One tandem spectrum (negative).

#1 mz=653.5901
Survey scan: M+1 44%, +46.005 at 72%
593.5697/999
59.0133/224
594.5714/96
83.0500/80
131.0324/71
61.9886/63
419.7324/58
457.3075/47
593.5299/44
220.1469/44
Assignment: Losses from the precursor: C2H4O2 to 593.5697. By mass alone: 59.0133 C2H3O2-. tR 11.7 min. Energy setting: 20.

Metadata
Source given for the study: Mesocricetus auratus
MS platform: Agilent 6545 QTOF
Run details: material: Brain; chromatography: Reversed phase; Agilent InfinityLab Poroshell 120 EC-C18 (100 x 3mm,2.7um)
Study: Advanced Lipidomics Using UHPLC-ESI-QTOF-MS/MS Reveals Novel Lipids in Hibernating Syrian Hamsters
